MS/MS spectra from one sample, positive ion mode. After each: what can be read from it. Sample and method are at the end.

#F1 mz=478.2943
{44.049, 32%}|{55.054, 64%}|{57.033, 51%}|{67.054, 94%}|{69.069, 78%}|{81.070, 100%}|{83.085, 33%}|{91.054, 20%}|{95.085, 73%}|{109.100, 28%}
Ion C23H45NO7P+, likely [M+H]+ of C23H44NO7P; structure open. Class: Glycerophospholipids. Confidence 0.89. It comes off at 6.8 min.
Fragment ions: 109.100 C8H13+ | 95.085 C7H11+ | 91.054 C7H7+ | 83.085 C6H11+ | 81.070 C6H9+ | 69.069 C5H9+ | 67.054 C5H7+ | 57.033 C3H5O+ | 55.054 C4H7+ | 44.049 C2H6N+

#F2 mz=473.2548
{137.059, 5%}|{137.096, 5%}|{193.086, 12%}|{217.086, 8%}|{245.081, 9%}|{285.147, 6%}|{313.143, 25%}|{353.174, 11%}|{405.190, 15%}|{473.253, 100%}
Ion C27H37O7+, likely [M+H]+ of C27H36O7; structure open. Confidence 0.78. It comes off at 6.8 min.
Fragment ions: 473.253 C27H37O7+ precursor | 405.190 C22H29O7+ | 353.174 C22H25O4+ | 313.143 C19H21O4+ | 285.147 C18H21O3+ | 245.081 C14H13O4+ | 217.086 C13H13O3+ | 193.086 C11H13O3+ | 137.096 C9H13O+ | 137.059 C8H9O2+
Structure candidates for C27H36O7 [M+H]+, most likely first: 39% Avertoxin D, CCC1OC2OC(C=CC=CC=Cc3oc(=O)c4c(c3C)OC(C)C4(C)C)C(O)C2(C)C1(C)O | 5% Avertoxin A, CCC1OC2OC(C=CC=CC=Cc3oc(=O)cc(OCC=C(C)C)c3C)C(O)C2(C)C1(C)O | 56% other

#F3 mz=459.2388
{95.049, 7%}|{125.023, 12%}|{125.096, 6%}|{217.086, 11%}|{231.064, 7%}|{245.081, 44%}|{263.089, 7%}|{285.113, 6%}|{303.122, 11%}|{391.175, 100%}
Ion C26H35O7+, likely [M+H]+ of C26H34O7; structure open. Confidence 0.80. It comes off at 6.6 min.
Fragment ions: 391.175 C21H27O7+ | 303.122 C17H19O5+ | 263.089 C14H15O5+ | 245.081 C14H13O4+ | 231.064 C13H11O4+ | 217.086 C13H13O3+ | 125.096 C8H13O+ | 125.023 C6H5O3+ | 95.049 C6H7O+
Structure candidates for C26H34O7 [M+H]+, most likely first: 12% CC(C)=CCOc1cc(=O)oc(C=CC=CC=CC2OC3OC(C)C(C)(O)C3(C)C2O)c1C (in silico) | 6% CCC1OC2OC(C=CC=CC=Cc3cc(OCC=C(C)C)cc(=O)o3)C(O)C2(C)C1(C)O | 82% other

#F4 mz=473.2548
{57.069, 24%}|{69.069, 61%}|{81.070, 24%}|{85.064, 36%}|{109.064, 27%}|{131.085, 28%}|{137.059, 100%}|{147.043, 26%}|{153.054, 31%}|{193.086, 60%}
Ion C27H37O7+, likely [M+H]+ of C27H36O7; structure open. Confidence 0.82. It comes off at 6.7 min.
Fragment ions: 193.086 C11H13O3+ | 153.054 C8H9O3+ | 147.043 C9H7O2+ | 137.059 C8H9O2+ | 131.085 C10H11+ | 109.064 C7H9O+ | 85.064 C5H9O+ | 81.070 C6H9+ | 69.069 C5H9+ | 57.069 C4H9+

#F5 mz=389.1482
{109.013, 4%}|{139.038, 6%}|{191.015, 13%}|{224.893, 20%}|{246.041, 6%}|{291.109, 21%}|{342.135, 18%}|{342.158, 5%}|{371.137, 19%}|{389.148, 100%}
Ion C21H22N2NaO4+, likely [M+Na]+ of C21H22N2O4; structure open. Class: Isoindoles and derivatives. This ion alone may not settle the call. Confidence 0.88. It comes off at 6.6 min.
Fragment ions: 389.148 C21H22N2NaO4+ precursor | 371.137 C21H20N2NaO3+ | 342.135 C20H19N2NaO2+• | 291.109 C16H16N2NaO2+ | 139.038 C7H7O3+

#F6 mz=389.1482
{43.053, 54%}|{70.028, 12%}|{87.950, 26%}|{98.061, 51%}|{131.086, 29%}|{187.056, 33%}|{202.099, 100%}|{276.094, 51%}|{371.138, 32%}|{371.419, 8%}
Ion C21H22N2NaO4+, likely [M+Na]+ of C21H22N2O4; structure open. This ion alone may not settle the call. Confidence 0.72. It comes off at 6.5 min.
Fragment ions: 202.099 C13H14O2+• | 131.086 C10H11+ | 70.028 C3H4NO+ | 43.053 C3H7+

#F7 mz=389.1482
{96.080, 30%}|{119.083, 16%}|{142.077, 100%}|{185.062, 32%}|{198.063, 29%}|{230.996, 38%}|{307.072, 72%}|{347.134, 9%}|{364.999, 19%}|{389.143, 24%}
Ion C21H22N2NaO4+, likely [M+Na]+ of C21H22N2O4; structure open. This ion alone may not settle the call. Confidence 0.74. It comes off at 6.8 min.
Fragment ions: 389.143 C21H22N2NaO4+ precursor | 347.134 C19H20N2NaO3+ | 198.063 C8H10N2O4+• | 142.077 C11H10+• | 96.080 C6H10N+

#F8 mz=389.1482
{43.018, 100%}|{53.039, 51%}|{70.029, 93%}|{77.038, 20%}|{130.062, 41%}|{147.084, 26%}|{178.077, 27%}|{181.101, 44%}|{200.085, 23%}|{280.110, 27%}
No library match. No formula scored well. Low-mass fragments fit 77.038 C6H5+, 70.029 C3H4NO+, 53.039 C4H5+, 43.018 C2H3O+. It comes off at 6.4 min.

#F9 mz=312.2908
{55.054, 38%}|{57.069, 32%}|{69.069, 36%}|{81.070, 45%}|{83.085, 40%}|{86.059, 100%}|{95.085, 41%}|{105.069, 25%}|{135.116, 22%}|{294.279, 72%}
Tentatively the lipid SPB 19:2;O2 (C19H37NO2, [M+H]+). Confidence 0.86. It comes off at 6.6 min.
Fragment ions: 294.279 C19H36NO+ | 135.116 C10H15+ | 105.069 C8H9+ | 95.085 C7H11+ | 86.059 C4H8NO+ | 83.085 C6H11+ | 81.070 C6H9+ | 69.069 C5H9+ | 57.069 C4H9+ | 55.054 C4H7+

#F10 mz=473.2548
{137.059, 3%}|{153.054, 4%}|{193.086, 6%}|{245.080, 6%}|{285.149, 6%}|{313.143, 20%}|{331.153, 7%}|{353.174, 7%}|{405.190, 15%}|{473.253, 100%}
Ion C27H37O7+, likely [M+H]+ of C27H36O7; structure open. Confidence 0.78. It comes off at 6.8 min.
Fragment ions: 473.253 C27H37O7+ precursor | 405.190 C22H29O7+ | 353.174 C22H25O4+ | 331.153 C19H23O5+ | 313.143 C19H21O4+ | 285.149 C18H21O3+ | 245.080 C14H13O4+ | 193.086 C11H13O3+ | 153.054 C8H9O3+ | 137.059 C8H9O2+
Structure candidates for C27H36O7 [M+H]+, most likely first: 39% Avertoxin D, CCC1OC2OC(C=CC=CC=Cc3oc(=O)c4c(c3C)OC(C)C4(C)C)C(O)C2(C)C1(C)O | 5% Avertoxin A, CCC1OC2OC(C=CC=CC=Cc3oc(=O)cc(OCC=C(C)C)c3C)C(O)C2(C)C1(C)O | 56% other

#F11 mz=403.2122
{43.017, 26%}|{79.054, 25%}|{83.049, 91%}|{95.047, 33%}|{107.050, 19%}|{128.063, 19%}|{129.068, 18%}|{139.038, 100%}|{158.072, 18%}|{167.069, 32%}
[M+H]+ of C23H30O6; a weak lead is Citreoviridin, COc1cc(=O)oc(C=CC=CC=CC(C)=CC2(C)OC(C)C(C)(O)C2O)c1C or something close to it. Confidence 0.56. It comes off at 6.4 min.
Fragment ions: 167.069 C9H11O3+ | 158.072 C11H10O+• | 139.038 C7H7O3+ | 129.068 C10H9+ | 83.049 C5H7O+ | 79.054 C6H7+ | 43.017 C2H3O+
Structure candidates for C23H30O6 [M+H]+, most likely first: 9% COc1cc(=O)oc(C2(C)OC2C(C)=CC(C)=CC2(C)OC(C)C3(C)OC23)c1C | 9% Citreoviridin 1b, COc1cc(C=CC=CC=CC(C)=CC2(C)OC(C)C(C)(O)C2O)oc(=O)c1C | 7% Citreoviridin, COc1cc(=O)oc(C=CC=CC=CC(C)=CC2(C)OC(C)C(C)(O)C2O)c1C | 75% other

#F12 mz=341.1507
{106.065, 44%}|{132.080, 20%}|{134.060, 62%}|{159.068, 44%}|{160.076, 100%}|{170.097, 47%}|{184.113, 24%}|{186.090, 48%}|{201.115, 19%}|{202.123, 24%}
Ion C19H21N2O4+, likely [M+H]+ of C19H20N2O4; structure open. Confidence 0.89. It comes off at 6.4 min.
Fragment ions: 202.123 C13H16NO+ | 201.115 C13H15NO+• | 186.090 C12H12NO+ | 170.097 C12H12N+ | 160.076 C10H10NO+ | 159.068 C10H9NO+• | 134.060 C8H8NO+ | 132.080 C9H10N+ | 106.065 C7H8N+

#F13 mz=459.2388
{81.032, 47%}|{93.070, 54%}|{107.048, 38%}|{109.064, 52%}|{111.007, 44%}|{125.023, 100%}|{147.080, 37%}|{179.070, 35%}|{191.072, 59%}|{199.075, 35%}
Ion formula probably C26H35O7+. Confidence 0.84. It comes off at 6.6 min.
Fragment ions: 199.075 C13H11O2+ | 179.070 C10H11O3+ | 147.080 C10H11O+ | 125.023 C6H5O3+ | 111.007 C5H3O3+ | 109.064 C7H9O+ | 107.048 C7H7O+ | 93.070 C7H9+ | 81.032 C5H5O+
Structure candidates for C26H34O7 [M+H]+, most likely first: 26% Fumagillin, COC1C(OC(=O)C=CC=CC=CC=CC(=O)O)CCC2(CO2)C1C1(C)OC1CC=C(C)C | 74% other

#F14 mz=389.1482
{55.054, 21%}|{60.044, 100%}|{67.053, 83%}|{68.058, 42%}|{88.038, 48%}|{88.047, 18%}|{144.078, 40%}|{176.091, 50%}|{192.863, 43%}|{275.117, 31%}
Ion C21H22N2NaO4+, likely [M+Na]+ of C21H22N2O4; structure open. This ion alone may not settle the call. Confidence 0.86. It comes off at 6.5 min.
Fragment ions: 275.117 C18H15N2O+ | 176.091 C7H14NO4+ | 144.078 C8H11NNa+ | 88.038 C3H6NO2+ | 67.053 C5H7+ | 60.044 C2H6NO+ | 55.054 C4H7+

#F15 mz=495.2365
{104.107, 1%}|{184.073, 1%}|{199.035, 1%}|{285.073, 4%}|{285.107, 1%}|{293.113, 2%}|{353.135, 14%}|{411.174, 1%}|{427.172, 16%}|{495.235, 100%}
Ion C27H36NaO7+, likely [M+Na]+ of C27H36O7; structure open. Confidence 0.93. It comes off at 6.8 min.
Fragment ions: 495.235 C27H36NaO7+ precursor | 293.113 C17H18NaO3+ | 199.035 C10H8NaO3+
Structure candidates for C27H36O7 [M+Na]+, most likely first: 45% Avertoxin A, CCC1OC2OC(C=CC=CC=Cc3oc(=O)cc(OCC=C(C)C)c3C)C(O)C2(C)C1(C)O | 8% Avertoxin D, CCC1OC2OC(C=CC=CC=Cc3oc(=O)c4c(c3C)OC(C)C4(C)C)C(O)C2(C)C1(C)O | 7% 9-Methoxystrobilurin K, C=CC(C)(C)OC1COc2ccc(C=CC(OC)=C(C)C(=COC)C(=O)OC)cc2OC1(C)C | 5% C=CC(C)(C)Oc1ccc(C=CC(OC)=C(C)C(=COC)C(=O)OC)cc1OCC1OC1(C)C | 35% other

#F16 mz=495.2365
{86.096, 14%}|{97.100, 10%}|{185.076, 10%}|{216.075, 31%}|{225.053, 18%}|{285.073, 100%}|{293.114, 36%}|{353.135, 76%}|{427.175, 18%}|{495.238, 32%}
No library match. No formula scored well. Low-mass fragments fit 97.100 C7H13+, 86.096 C5H12N+. It comes off at 6.7 min.

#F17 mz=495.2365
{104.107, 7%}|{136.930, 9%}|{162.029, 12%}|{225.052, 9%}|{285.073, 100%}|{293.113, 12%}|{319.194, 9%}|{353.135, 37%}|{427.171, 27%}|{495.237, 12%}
Ion C27H36NaO7+, likely [M+Na]+ of C27H36O7; structure open. Confidence 0.88. It comes off at 6.9 min.
Fragment ions: 495.237 C27H36NaO7+ precursor | 427.171 C22H28NaO7+ | 293.113 C17H18NaO3+ | 162.029 C7H7NaO3+•
Structure candidates for C27H36O7 [M+Na]+, most likely first: 50% Avertoxin A, CCC1OC2OC(C=CC=CC=Cc3oc(=O)cc(OCC=C(C)C)c3C)C(O)C2(C)C1(C)O | 6% C=CC(C)(C)Oc1ccc(C=CC(OC)=C(C)C(=COC)C(=O)OC)cc1OCC1OC1(C)C | 44% other

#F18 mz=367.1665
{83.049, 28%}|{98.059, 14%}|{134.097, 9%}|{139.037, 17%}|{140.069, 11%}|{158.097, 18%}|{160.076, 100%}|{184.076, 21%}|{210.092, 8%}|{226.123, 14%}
Ion formula probably C21H23N2O4+. Confidence 0.55. It comes off at 6.5 min.
Fragment ions: 226.123 C15H16NO+ | 210.092 C14H12NO+ | 184.076 C12H10NO+ | 160.076 C10H10NO+ | 140.069 C7H10NO2+ | 139.037 C7H7O3+ | 98.059 C5H8NO+ | 83.049 C5H7O+

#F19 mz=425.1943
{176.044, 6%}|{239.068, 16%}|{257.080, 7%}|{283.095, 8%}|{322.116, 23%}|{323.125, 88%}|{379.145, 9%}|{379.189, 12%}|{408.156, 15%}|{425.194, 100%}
Likely Citreoviridin, COc1cc(=O)oc(C=CC=CC=CC(C)=CC2(C)OC(C)C(C)(O)C2O)c1C or a close isomer (C23H30O6, [M+Na]+). This ion alone may not settle the call. Confidence 0.80. It comes off at 6.4 min.
Fragment ions: 425.194 C23H30NaO6+ precursor | 322.116 C18H19NaO4+• | 283.095 C17H15O4+ | 257.080 C15H13O4+

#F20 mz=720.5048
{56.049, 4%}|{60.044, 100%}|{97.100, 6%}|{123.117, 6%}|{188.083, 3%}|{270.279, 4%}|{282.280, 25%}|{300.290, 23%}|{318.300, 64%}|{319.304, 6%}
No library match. No formula scored well. Low-mass fragments fit 123.117 C9H15+, 60.044 C2H6NO+. It comes off at 6.5 min.

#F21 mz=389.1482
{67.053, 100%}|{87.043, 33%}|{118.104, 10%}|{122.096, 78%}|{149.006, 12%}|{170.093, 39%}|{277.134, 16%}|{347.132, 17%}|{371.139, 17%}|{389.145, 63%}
Ion C21H22N2NaO4+, likely [M+Na]+ of C21H22N2O4; structure open. This ion alone may not settle the call. Confidence 0.71. It comes off at 6.5 min.
Fragment ions: 389.145 C21H22N2NaO4+ precursor | 277.134 C18H17N2O+ | 170.093 C10H13NNa+ | 122.096 C8H12N+ | 87.043 C4H7O2+ | 67.053 C5H7+

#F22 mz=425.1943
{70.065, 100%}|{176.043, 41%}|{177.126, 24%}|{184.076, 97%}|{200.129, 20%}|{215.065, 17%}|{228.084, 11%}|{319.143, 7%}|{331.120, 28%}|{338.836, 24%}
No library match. No formula scored well. Low-mass fragments fit 70.065 C4H8N+. Commonly read as 70.065 (proline immonium), though other structures fit. It comes off at 6.4 min.

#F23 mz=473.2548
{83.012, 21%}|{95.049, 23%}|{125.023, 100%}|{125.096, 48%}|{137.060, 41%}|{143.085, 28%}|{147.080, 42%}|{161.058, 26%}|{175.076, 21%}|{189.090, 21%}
[M+H]+ of C27H36O7; a weak lead is Avertoxin A, CCC1OC2OC(C=CC=CC=Cc3oc(=O)cc(OCC=C(C)C)c3C)C(O)C2(C)C1(C)O or something close to it. Confidence 0.51. It comes off at 6.9 min.
Fragment ions: 189.090 C12H13O2+ | 175.076 C11H11O2+ | 161.058 C10H9O2+ | 147.080 C10H11O+ | 143.085 C11H11+ | 137.060 C8H9O2+ | 125.096 C8H13O+ | 125.023 C6H5O3+ | 95.049 C6H7O+ | 83.012 C4H3O2+
Structure candidates for C27H36O7 [M+H]+, most likely first: 33% Avertoxin A, CCC1OC2OC(C=CC=CC=Cc3oc(=O)cc(OCC=C(C)C)c3C)C(O)C2(C)C1(C)O | 67% other

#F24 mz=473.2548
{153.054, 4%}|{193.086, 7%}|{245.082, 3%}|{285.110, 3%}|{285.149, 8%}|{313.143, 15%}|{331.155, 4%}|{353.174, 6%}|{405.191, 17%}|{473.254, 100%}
Ion C27H37O7+, likely [M+H]+ of C27H36O7; structure open. Confidence 0.77. It comes off at 6.7 min.
Fragment ions: 473.254 C27H37O7+ precursor | 405.191 C22H29O7+ | 353.174 C22H25O4+ | 331.155 C19H23O5+ | 313.143 C19H21O4+ | 285.149 C18H21O3+ | 285.110 C17H17O4+ | 245.082 C14H13O4+ | 193.086 C11H13O3+ | 153.054 C8H9O3+
Structure candidates for C27H36O7 [M+H]+, most likely first: 39% Avertoxin D, CCC1OC2OC(C=CC=CC=Cc3oc(=O)c4c(c3C)OC(C)C4(C)C)C(O)C2(C)C1(C)O | 5% Avertoxin A, CCC1OC2OC(C=CC=CC=Cc3oc(=O)cc(OCC=C(C)C)c3C)C(O)C2(C)C1(C)O | 56% other

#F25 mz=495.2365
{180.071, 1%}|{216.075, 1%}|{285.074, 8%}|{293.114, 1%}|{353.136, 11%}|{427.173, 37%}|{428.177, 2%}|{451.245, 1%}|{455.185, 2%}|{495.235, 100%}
Ion C27H36NaO7+, likely [M+Na]+ of C27H36O7; structure open. It comes off at 6.9 min.

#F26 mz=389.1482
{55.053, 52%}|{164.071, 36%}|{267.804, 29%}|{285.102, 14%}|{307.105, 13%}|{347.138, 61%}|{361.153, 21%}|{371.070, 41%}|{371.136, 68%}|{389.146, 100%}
Ion formula probably C21H22N2NaO4+. This ion alone may not settle the call. Confidence 0.75. It comes off at 6.7 min.
Fragment ions: 389.146 C21H22N2NaO4+ precursor | 371.136 C21H20N2NaO3+ | 361.153 C20H22N2NaO3+ | 285.102 C19H13N2O+ | 164.071 C9H10NO2+ | 55.053 C4H7+

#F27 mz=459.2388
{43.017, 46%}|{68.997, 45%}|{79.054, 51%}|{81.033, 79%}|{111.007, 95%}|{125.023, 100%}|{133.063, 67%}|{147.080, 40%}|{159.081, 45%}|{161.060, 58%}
Ion formula probably C26H35O7+. Confidence 0.84. It comes off at 6.6 min.
Fragment ions: 159.081 C11H11O+ | 147.080 C10H11O+ | 133.063 C9H9O+ | 125.023 C6H5O3+ | 111.007 C5H3O3+ | 81.033 C5H5O+ | 79.054 C6H7+ | 68.997 C3HO2+ | 43.017 C2H3O+

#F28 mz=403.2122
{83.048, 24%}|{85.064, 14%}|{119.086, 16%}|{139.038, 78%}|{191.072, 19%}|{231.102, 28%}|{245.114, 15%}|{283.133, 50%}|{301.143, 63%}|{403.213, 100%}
Likely Citreoviridin 1b, COc1cc(C=CC=CC=CC(C)=CC2(C)OC(C)C(C)(O)C2O)oc(=O)c1C or a close isomer (C23H30O6, [M+H]+). Confidence 0.82. It comes off at 6.5 min.
Fragment ions: 403.213 C23H31O6+ precursor | 301.143 C18H21O4+ | 283.133 C18H19O3+ | 245.114 C15H17O3+ | 231.102 C14H15O3+ | 139.038 C7H7O3+ | 119.086 C9H11+ | 85.064 C5H9O+ | 83.048 C5H7O+
Structure candidates for C23H30O6 [M+H]+, most likely first: 30% Citreoviridin, COc1cc(=O)oc(C=CC=CC=CC(C)=CC2(C)OC(C)C(C)(O)C2O)c1C | 7% Citreoviridin 1b, COc1cc(C=CC=CC=CC(C)=CC2(C)OC(C)C(C)(O)C2O)oc(=O)c1C | 3% CCC1OC2(C)CC(C=CC=CC=Cc3oc(=O)cc(OC)c3C)OC1(C)C2O (in silico) | 60% other

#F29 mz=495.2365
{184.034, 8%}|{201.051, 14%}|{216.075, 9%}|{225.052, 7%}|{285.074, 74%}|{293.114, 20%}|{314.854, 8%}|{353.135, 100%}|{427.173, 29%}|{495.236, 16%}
Ion C27H36NaO7+, likely [M+Na]+ of C27H36O7; structure open. This scan alone may not settle the call. Confidence 0.89. It comes off at 6.8 min.
Fragment ions: 495.236 C27H36NaO7+ precursor | 225.052 C12H10NaO3+ | 201.051 C10H10NaO3+
Structure candidates for C27H36O7 [M+Na]+, most likely first: 32% Avertoxin A, CCC1OC2OC(C=CC=CC=Cc3oc(=O)cc(OCC=C(C)C)c3C)C(O)C2(C)C1(C)O | 7% C=CC(C)(C)Oc1ccc(C=CC(OC)=C(C)C(=COC)C(=O)OC)cc1OCC1OC1(C)C | 4% 9-Methoxystrobilurin K, C=CC(C)(C)OC1COc2ccc(C=CC(OC)=C(C)C(=COC)C(=O)OC)cc2OC1(C)C | 4% 9-methoxystrobilurin G, COC=C(C(=O)OC)C(C)=C(C=Cc1ccc2c(c1)OC(C)(C)C(OCC=C(C)C)CO2)OC | 4% 9-methoxystrobilurin L, C=CC(C)(C)OC(C)(C)C1COc2ccc(C=CC(OC)=C(C)C(=COC)C(=O)OC)cc2O1 | 49% other

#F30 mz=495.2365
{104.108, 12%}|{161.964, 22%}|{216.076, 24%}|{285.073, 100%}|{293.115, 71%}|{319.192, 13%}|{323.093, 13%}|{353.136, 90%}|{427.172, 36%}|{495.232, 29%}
Ion C27H36NaO7+, likely [M+Na]+ of C27H36O7; structure open. This scan alone may not settle the call. Confidence 0.89. It comes off at 6.8 min.
Fragment ions: 495.232 C27H36NaO7+ precursor | 427.172 C22H28NaO7+ | 216.076 C11H13NaO3+•
Structure candidates for C27H36O7 [M+Na]+, most likely first: 32% Avertoxin A, CCC1OC2OC(C=CC=CC=Cc3oc(=O)cc(OCC=C(C)C)c3C)C(O)C2(C)C1(C)O | 7% C=CC(C)(C)Oc1ccc(C=CC(OC)=C(C)C(=COC)C(=O)OC)cc1OCC1OC1(C)C | 4% 9-Methoxystrobilurin K, C=CC(C)(C)OC1COc2ccc(C=CC(OC)=C(C)C(=COC)C(=O)OC)cc2OC1(C)C | 4% 9-methoxystrobilurin G, COC=C(C(=O)OC)C(C)=C(C=Cc1ccc2c(c1)OC(C)(C)C(OCC=C(C)C)CO2)OC | 4% 9-methoxystrobilurin L, C=CC(C)(C)OC(C)(C)C1COc2ccc(C=CC(OC)=C(C)C(=COC)C(=O)OC)cc2O1 | 49% other

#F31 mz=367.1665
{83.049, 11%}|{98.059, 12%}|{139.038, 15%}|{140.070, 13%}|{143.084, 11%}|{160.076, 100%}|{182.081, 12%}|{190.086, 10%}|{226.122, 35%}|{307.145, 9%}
Ion C21H23N2O4+, likely [M+H]+ of C21H22N2O4; structure open. Confidence 0.85. It comes off at 6.7 min.
Fragment ions: 307.145 C19H19N2O2+ | 226.122 C15H16NO+ | 190.086 C11H12NO2+ | 182.081 C9H12NO3+ | 160.076 C10H10NO+ | 143.084 C11H11+ | 140.070 C7H10NO2+ | 139.038 C7H7O3+ | 98.059 C5H8NO+ | 83.049 C5H7O+
Structure candidates for C21H22N2O4 [M+H]+, most likely first: 11% Speradine a, CC(=O)C1=C(O)C2C3C4C(=O)N(C)c5cccc(c54)CC3C(C)(C)N2C1=O | 89% other

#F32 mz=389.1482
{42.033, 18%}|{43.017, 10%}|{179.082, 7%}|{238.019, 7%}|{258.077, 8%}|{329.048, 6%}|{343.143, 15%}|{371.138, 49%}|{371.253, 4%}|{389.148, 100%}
Ion C21H22N2NaO4+, likely [M+Na]+ of C21H22N2O4; structure open. This ion alone may not settle the call. Confidence 0.81. It comes off at 6.7 min.
Fragment ions: 389.148 C21H22N2NaO4+ precursor | 371.138 C21H20N2NaO3+ | 343.143 C20H20N2NaO2+ | 258.077 C14H12NO4+ | 43.017 C2H3O+ | 42.033 C2H4N+

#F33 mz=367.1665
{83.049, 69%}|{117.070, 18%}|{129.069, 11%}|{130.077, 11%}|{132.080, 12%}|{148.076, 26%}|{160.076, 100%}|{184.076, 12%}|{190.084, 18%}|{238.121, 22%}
Ion formula probably C21H23N2O4+. Confidence 0.63. It comes off at 6.5 min.
Fragment ions: 238.121 C16H16NO+ | 190.084 C11H12NO2+ | 184.076 C12H10NO+ | 160.076 C10H10NO+ | 148.076 C9H10NO+ | 132.080 C9H10N+ | 130.077 C10H10+• | 129.069 C10H9+ | 117.070 C9H9+ | 83.049 C5H7O+

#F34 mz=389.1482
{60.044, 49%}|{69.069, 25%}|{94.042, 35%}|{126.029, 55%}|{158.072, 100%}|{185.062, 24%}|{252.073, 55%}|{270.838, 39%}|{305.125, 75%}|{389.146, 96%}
Ion C21H22N2NaO4+, likely [M+Na]+ of C21H22N2O4; structure open. This ion alone may not settle the call. Confidence 0.90. It comes off at 6.4 min.
Fragment ions: 389.146 C21H22N2NaO4+ precursor | 252.073 C14H13NaO3+• | 158.072 C11H10O+• | 94.042 C6H6O+• | 69.069 C5H9+ | 60.044 C2H6NO+

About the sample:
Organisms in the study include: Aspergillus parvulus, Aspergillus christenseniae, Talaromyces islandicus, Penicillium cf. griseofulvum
Acquired on: 6545 Q-TOF LC/MS
Title: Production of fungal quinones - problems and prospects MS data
